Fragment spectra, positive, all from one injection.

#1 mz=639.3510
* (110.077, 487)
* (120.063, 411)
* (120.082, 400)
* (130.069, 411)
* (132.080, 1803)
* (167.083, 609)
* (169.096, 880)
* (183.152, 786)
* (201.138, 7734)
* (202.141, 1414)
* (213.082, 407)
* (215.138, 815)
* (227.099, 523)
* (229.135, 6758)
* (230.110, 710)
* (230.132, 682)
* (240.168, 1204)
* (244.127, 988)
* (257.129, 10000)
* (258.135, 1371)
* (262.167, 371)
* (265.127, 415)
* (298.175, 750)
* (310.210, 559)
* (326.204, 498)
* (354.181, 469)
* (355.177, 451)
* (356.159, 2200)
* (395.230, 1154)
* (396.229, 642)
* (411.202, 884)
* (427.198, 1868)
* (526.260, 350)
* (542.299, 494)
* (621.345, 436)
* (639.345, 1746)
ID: Likely formula C33H46N6O7 ([M+H]+, ion C33H47N6O7+). (p = 0.77). tR 3.8 min.
Peak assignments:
m/z 639.345 C33H47N6O7+ (precursor)
m/z 621.345 C33H45N6O6+ loss of H2O
m/z 542.299 C28H40N5O6+ loss of C5H7NO
m/z 257.129 C15H17N2O2+
m/z 229.135 C14H17N2O+
m/z 227.099 C5H15N4O6+
m/z 215.138 C10H19N2O3+
m/z 213.082 C4H13N4O6+
m/z 201.138 C13H17N2+
m/z 169.096 C8H13N2O2+
m/z 167.083 C8H11N2O2+
m/z 132.080 C9H10N+
m/z 120.082 C8H10N+

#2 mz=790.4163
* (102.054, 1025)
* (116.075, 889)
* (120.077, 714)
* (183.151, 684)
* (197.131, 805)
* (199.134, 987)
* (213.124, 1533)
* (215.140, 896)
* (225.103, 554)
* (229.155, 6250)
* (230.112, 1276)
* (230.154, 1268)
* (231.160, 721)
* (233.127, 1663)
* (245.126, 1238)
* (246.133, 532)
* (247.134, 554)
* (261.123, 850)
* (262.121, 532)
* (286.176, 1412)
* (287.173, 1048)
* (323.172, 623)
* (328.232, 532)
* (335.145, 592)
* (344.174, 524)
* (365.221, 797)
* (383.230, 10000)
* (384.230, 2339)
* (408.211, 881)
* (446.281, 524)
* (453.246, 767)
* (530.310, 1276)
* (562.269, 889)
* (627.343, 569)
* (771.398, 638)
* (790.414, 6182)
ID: [M+H]+ of C41H55N7O9; probably CCC(C)C(NC(=O)C1CCCN1C(=O)CNC(=O)C1CCCN1C(=O)C(Cc1ccccc1)NC(=O)C1CCCN1C(=O)C(N)Cc1ccc(O)cc1)C(=O)O or a near isomer. (p = 0.70). tR 3.9 min.
Peak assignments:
m/z 790.414 C41H56N7O9+ (precursor)
m/z 562.269 C30H36N5O6+
m/z 261.123 C14H17N2O3+
m/z 247.134 C15H19O3+
m/z 230.154 C15H20NO+
m/z 229.155 C11H21N2O3+
m/z 225.103 C14H13N2O+
m/z 215.140 C10H19N2O3+
m/z 213.124 C10H17N2O3+
m/z 199.134 C11H19O3+
m/z 197.131 C15H17+
m/z 183.151 C10H19N2O+
m/z 120.077 C3H10N3O2+
m/z 102.054 C4H8NO2+
Candidates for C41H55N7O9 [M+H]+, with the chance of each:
CCC(C)C(NC(=O)C1CCCN1C(=O)CNC(=O)C1CCCN1C(=O)C(Cc1ccccc1)NC(=O)C1CCCN1C(=O)C(N)Cc1ccc(O)cc1)C(=O)O (70%)
something else (30%)

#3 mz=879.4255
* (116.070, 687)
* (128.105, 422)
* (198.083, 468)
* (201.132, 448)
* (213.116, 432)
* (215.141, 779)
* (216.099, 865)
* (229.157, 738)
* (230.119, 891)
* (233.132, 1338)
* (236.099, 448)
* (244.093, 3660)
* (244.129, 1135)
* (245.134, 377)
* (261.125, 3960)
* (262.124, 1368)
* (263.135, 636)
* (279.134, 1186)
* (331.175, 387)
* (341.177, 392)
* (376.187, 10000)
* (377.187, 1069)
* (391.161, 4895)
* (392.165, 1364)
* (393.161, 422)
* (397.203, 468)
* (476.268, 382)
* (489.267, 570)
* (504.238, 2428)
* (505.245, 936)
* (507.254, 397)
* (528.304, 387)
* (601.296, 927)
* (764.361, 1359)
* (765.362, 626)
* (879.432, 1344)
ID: Likely formula C43H58N8O12 ([M+H]+, ion C43H59N8O12+). (p = 0.90). tR 3.8 min.
Peak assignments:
m/z 879.432 C43H59N8O12+ (precursor)
m/z 236.099 C6H14N5O5+
m/z 233.132 C18H17+
m/z 229.157 C16H21O+
m/z 116.070 C5H10NO2+

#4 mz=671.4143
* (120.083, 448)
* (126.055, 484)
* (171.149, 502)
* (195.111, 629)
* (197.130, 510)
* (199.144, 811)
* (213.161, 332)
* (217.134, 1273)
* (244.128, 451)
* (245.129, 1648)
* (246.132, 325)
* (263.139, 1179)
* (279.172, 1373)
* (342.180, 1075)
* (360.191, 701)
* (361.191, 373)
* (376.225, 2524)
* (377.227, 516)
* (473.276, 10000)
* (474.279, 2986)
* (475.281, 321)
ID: Tentatively CC(C)CC(NC(=O)C(Cc1ccccc1)NC(=O)C1CCCN1C(=O)C1CCCN1C(=O)C(NC(=O)C(N)C(C)C)C(C)C)C(=O)O or a related isomer (C35H54N6O7, [M+H]+). (p = 0.57). tR 4.0 min.
Peak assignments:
m/z 263.139 C14H19N2O3+
m/z 245.129 C14H17N2O2+
m/z 244.128 C10H18N3O4+
m/z 217.134 C13H17N2O+
m/z 199.144 C10H19N2O2+
m/z 197.130 C10H17N2O2+
m/z 171.149 C9H19N2O+
m/z 126.055 C6H8NO2+
m/z 120.083 C8H10N+
Candidates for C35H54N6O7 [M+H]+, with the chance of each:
CC(C)CC(NC(=O)C(Cc1ccccc1)NC(=O)C1CCCN1C(=O)C1CCCN1C(=O)C(NC(=O)C(N)C(C)C)C(C)C)C(=O)O (57%)
CCC(C)C(NC(=O)C(Cc1ccccc1)NC(=O)C1CCCN1C(=O)C1CCCN1C(=O)C(NC(=O)C(N)C(C)C)C(C)C)C(=O)O (in silico) (5%)
something else (38%)

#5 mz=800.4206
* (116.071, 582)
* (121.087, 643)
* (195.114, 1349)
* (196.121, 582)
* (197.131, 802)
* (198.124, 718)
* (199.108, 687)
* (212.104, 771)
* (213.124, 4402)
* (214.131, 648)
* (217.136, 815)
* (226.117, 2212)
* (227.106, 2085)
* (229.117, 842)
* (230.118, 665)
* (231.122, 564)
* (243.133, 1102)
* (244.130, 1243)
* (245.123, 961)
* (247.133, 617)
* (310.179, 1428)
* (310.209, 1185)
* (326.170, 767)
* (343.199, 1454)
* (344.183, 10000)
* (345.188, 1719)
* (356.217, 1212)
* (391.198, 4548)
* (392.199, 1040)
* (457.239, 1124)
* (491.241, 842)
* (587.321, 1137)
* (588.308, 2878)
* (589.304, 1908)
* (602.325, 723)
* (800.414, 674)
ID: Likely formula C39H57N7O11 ([M+H]+, ion C39H58N7O11+). Class: Carboxylic acids and derivatives. A better scan would help confirm this. (p = 0.86). tR 3.9 min.
Peak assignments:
m/z 800.414 C39H58N7O11+ (precursor)
m/z 217.136 C13H17N2O+
m/z 214.131 C8H16N5O2+
m/z 213.124 C10H17N2O3+
m/z 212.104 C9H14N3O3+
m/z 199.108 C9H15N2O3+
m/z 198.124 C9H16N3O2+
m/z 195.114 C10H15N2O2+
m/z 121.087 C5H13O3+
m/z 116.071 C5H10NO2+

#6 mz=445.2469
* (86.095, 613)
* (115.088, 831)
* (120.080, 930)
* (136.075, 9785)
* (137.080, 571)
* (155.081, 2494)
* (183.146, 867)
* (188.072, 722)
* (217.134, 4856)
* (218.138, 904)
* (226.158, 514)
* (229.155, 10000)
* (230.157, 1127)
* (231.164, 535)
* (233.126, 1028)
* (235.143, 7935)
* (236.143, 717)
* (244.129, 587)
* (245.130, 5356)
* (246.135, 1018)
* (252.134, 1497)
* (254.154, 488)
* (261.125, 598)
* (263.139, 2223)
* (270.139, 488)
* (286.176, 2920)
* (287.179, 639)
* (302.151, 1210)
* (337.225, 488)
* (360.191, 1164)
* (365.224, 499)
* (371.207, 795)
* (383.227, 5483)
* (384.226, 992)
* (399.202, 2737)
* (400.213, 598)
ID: Mass differences fit C2H6O to 399.202. By mass alone: 115.088 C5H11N2O+, 86.095 C5H12N+. No confident formula. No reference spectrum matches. tR 4.0 min.

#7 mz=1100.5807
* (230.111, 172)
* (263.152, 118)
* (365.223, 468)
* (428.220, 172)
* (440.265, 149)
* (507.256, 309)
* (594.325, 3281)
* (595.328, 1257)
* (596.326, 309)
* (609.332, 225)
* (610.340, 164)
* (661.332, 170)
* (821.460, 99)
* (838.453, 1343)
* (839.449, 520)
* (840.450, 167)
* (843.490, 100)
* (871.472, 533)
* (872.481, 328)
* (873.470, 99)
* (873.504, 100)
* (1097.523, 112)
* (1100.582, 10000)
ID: Ion formula C55H78N11O13+; adduct and structure open. A better scan would help confirm this. tR 3.8 min.

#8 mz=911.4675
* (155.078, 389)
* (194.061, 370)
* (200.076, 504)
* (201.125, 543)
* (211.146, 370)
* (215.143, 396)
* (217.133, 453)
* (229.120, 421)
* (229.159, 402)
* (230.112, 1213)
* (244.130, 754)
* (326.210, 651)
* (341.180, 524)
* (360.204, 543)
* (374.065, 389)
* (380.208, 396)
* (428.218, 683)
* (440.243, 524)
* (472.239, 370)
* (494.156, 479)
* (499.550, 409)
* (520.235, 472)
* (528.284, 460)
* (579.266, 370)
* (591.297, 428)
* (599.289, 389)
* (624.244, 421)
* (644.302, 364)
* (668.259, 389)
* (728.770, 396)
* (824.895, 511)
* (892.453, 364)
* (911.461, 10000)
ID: Tentatively CCC(C)C(NC(=O)C1CCCN1C(=O)CNC(=O)C1CCCN1C(=O)C(Cc1ccccc1)NC(=O)C1CCCN1C(=O)C(Cc1ccc(O)cc1)NC(=O)C(N)C(C)C)C(=O)O or a related isomer (C46H64N8O10, [M+Na]+). Class: Carboxylic acids and derivatives. This ion alone may not settle the call. (p = 0.51). tR 4.0 min.
Peak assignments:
m/z 911.461 C46H64N8NaO10+ (precursor)
m/z 215.143 C15H19O+

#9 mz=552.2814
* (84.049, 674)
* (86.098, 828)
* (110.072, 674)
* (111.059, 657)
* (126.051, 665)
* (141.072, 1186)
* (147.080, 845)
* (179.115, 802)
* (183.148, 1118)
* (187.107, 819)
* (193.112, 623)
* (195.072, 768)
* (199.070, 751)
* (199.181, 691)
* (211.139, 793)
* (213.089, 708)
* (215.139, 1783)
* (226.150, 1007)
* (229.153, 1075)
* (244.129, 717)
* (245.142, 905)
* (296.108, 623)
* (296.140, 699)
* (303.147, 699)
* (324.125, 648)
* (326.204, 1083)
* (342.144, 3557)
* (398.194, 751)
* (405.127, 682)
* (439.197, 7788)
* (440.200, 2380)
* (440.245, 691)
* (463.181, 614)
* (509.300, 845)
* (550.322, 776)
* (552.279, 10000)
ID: Likely formula C27H39N5O6 ([M+Na]+, ion C27H39N5NaO6+). A better scan would help confirm this. (p = 0.90). tR 3.7 min.
Peak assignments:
m/z 552.279 C27H39N5NaO6+ (precursor)
m/z 463.181 C24H28N2NaO6+ loss of C3H11N3
m/z 405.127 C22H22NaO6+ loss of C5H17N5
m/z 245.142 C13H17N4O+
m/z 211.139 C6H19N4O4+
m/z 199.181 C11H23N2O+
m/z 147.080 C10H11O+
m/z 141.072 C11H9+
m/z 110.072 C5H8N3+
m/z 86.098 C5H12N+
Candidates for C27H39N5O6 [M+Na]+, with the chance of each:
CCC(C)C(NC(=O)C1CCCN1C(=O)C(Cc1ccccc1)NC(=O)C1CCCN1C(=O)CN)C(=O)O (39%)
CC(C)CC(NC(=O)C1CCCN1C(=O)C(Cc1ccccc1)NC(=O)C1CCCN1C(=O)CN)C(=O)O (9%)
something else (52%)

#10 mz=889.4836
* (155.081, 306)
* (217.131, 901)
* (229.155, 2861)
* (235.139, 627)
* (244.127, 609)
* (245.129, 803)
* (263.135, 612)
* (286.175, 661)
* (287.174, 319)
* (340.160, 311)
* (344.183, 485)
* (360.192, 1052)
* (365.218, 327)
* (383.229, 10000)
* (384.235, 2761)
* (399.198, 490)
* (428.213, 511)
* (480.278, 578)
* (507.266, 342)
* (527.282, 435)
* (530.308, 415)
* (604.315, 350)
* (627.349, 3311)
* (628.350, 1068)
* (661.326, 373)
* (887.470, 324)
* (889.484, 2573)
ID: Tentatively CCC(C)C(NC(=O)C1CCCN1C(=O)CNC(=O)C1CCCN1C(=O)C(Cc1ccccc1)NC(=O)C1CCCN1C(=O)C(Cc1ccc(O)cc1)NC(=O)C(N)C(C)C)C(=O)O or a related isomer (C46H64N8O10, [M+H]+). Class: Carboxylic acids and derivatives. (p = 0.51). tR 4.0 min.
Candidates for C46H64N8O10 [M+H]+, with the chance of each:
CCC(C)C(NC(=O)C1CCCN1C(=O)CNC(=O)C1CCCN1C(=O)C(Cc1ccccc1)NC(=O)C1CCCN1C(=O)C(Cc1ccc(O)cc1)NC(=O)C(N)C(C)C)C(=O)O (38%)
something else (62%)

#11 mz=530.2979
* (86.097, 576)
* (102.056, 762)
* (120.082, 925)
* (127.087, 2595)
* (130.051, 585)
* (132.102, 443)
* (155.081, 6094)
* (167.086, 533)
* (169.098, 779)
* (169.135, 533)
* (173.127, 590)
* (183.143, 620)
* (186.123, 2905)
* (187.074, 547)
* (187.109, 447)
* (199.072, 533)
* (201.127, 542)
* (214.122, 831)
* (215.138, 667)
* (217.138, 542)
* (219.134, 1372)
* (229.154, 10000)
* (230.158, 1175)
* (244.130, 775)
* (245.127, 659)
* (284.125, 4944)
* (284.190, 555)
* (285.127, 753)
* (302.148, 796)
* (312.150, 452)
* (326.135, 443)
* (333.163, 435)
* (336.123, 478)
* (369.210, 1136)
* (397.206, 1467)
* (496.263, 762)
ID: Tentatively CCC(C)C(NC(=O)C1CCCN1C(=O)C(Cc1ccccc1)NC(=O)C1CCCN1C(=O)CN)C(=O)O or a related isomer (C27H39N5O6, [M+H]+). (p = 0.51). tR 3.8 min.
Peak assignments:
m/z 244.130 C10H18N3O4+
m/z 229.154 C11H21N2O3+
m/z 219.134 C9H19N2O4+
m/z 215.138 C10H19N2O3+
m/z 214.122 C14H16NO+
m/z 201.127 C14H17O+
m/z 199.072 C8H11N2O4+
m/z 187.109 C8H15N2O3+
m/z 187.074 C12H11O2+
m/z 186.123 C8H16N3O2+
m/z 169.135 C9H17N2O+
m/z 169.098 C8H13N2O2+
m/z 167.086 C13H11+
m/z 155.081 C7H11N2O2+
m/z 132.102 C6H14NO2+
m/z 130.051 C5H8NO3+
m/z 127.087 C6H11N2O+
m/z 120.082 C8H10N+
m/z 102.056 C4H8NO2+
m/z 86.097 C5H12N+
Candidates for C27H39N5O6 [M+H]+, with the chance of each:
CCC(C)C(NC(=O)C1CCCN1C(=O)C(Cc1ccccc1)NC(=O)C1CCCN1C(=O)CN)C(=O)O (29%)
CC(C)CC(NC(=O)C1CCCN1C(=O)C(Cc1ccccc1)NC(=O)C1CCCN1C(=O)CN)C(=O)O (17%)
something else (54%)

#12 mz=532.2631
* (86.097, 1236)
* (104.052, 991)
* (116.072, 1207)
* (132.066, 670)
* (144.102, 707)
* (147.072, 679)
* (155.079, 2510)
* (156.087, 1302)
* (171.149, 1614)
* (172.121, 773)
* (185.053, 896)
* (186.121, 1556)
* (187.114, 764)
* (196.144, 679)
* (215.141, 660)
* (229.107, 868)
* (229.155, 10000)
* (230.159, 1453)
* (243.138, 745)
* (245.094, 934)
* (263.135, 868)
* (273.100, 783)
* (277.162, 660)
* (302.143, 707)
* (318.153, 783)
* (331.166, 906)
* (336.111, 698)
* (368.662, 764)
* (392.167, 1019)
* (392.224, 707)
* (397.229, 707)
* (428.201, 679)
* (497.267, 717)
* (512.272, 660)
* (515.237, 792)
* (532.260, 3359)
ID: By mass alone: 116.072 C5H10NO2+, 86.097 C5H12N+. No confident formula. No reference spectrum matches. tR 3.8 min.

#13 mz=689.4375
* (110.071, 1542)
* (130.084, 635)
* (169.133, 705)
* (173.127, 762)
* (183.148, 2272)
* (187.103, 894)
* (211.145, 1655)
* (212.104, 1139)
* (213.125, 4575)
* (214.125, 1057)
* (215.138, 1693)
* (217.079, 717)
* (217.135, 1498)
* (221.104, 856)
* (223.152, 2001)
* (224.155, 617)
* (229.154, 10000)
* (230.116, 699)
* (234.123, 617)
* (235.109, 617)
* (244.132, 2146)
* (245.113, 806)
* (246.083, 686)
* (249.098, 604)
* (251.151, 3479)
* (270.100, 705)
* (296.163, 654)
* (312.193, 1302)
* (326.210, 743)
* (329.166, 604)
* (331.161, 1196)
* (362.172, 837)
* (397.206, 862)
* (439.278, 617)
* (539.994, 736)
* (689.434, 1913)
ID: Ion formula probably C34H57N8O7+. A better scan would help confirm this. (p = 0.72). tR 3.7 min.
Peak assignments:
m/z 689.434 C34H57N8O7+ (precursor)
m/z 246.083 C7H12N5O5+
m/z 235.109 C12H15N2O3+
m/z 234.123 C12H16N3O2+
m/z 217.135 C13H17N2O+
m/z 212.104 C9H14N3O3+
m/z 211.145 C11H19N2O2+
m/z 183.148 C10H19N2O+
m/z 169.133 C9H17N2O+
m/z 110.071 C5H8N3+

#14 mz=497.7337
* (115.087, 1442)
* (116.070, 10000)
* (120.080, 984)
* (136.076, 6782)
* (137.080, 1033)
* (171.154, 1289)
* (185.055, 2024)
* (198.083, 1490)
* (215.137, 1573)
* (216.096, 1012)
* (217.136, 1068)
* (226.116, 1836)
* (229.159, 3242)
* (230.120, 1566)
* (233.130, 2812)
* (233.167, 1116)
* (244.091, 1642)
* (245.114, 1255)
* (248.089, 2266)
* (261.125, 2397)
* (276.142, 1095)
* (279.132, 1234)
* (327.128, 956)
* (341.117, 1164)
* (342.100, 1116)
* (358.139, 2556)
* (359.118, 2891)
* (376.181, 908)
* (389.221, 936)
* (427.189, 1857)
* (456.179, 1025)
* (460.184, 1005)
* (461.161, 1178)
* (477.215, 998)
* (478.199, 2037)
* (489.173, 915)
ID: By mass alone: 116.070 C5H10NO2+, 115.087 C5H11N2O+. No confident formula. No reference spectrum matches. tR 3.8 min.

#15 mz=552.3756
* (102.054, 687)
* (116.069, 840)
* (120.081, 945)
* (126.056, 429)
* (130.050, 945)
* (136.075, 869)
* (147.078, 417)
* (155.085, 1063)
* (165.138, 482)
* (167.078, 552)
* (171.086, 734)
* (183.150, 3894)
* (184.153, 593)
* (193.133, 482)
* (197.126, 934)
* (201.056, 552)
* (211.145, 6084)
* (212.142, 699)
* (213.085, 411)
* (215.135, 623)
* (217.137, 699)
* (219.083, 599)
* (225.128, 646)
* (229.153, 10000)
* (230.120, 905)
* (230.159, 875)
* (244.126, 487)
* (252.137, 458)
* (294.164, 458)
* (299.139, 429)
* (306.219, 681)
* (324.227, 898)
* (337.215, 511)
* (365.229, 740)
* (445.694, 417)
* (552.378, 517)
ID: Likely formula C28H49N5O6 ([M+H]+, ion C28H50N5O6+). (p = 0.86). tR 4.0 min.
Peak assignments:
m/z 552.378 C28H50N5O6+ (precursor)
m/z 365.229 C21H33O5+ loss of C7H17N5O
m/z 337.215 C18H29N2O4+
m/z 306.219 C17H28N3O2+
m/z 299.139 C17H19N2O3+
m/z 294.164 C11H24N3O6+
m/z 244.126 C5H18N5O6+
m/z 230.120 C14H16NO2+
m/z 229.153 C11H21N2O3+
m/z 225.128 C16H17O+
m/z 219.083 C16H11O+
m/z 211.145 C11H19N2O2+
m/z 201.056 C12H9O3+
m/z 197.126 C5H17N4O4+
m/z 193.133 C11H17N2O+
m/z 183.150 C10H19N2O+
m/z 171.086 C6H11N4O2+
m/z 165.138 C10H17N2+
m/z 155.085 C12H11+
m/z 147.078 C5H11N2O3+
m/z 136.075 C8H10NO+
m/z 130.050 C5H8NO3+
m/z 126.056 C6H8NO2+
m/z 120.081 C8H10N+
m/z 102.054 C4H8NO2+
Candidates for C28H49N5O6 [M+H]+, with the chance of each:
CCC(C)C(N)C(=O)N1CCCC1C(=O)NC(C(=O)N1CCCC1C(=O)NC(C(=O)O)C(C)CC)C(C)CC (in silico) (16%)
CC(C)CC(N)C(=O)N1CCCC1C(=O)NC(CC(C)C)C(=O)N1CCCC1C(=O)NC(CC(C)C)C(=O)O (5%)
something else (79%)

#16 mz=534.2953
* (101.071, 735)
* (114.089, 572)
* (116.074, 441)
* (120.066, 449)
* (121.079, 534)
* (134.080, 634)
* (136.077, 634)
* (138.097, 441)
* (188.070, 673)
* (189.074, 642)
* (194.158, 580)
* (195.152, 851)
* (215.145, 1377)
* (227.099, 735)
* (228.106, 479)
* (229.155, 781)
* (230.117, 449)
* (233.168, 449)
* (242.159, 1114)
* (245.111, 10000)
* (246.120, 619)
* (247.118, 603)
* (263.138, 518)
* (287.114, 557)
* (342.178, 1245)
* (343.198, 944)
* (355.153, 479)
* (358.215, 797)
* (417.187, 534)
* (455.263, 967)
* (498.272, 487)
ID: By mass alone: 134.080 C5H12NO3+, 101.071 C4H9N2O+. No confident formula. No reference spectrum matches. tR 4.2 min.

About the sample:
Acquired on: maXis
This injection: treatment: Chenodeoxycholic acid; setting: bioreactor; time: 3 h
Title: Bile Acid Bioreactor Samples
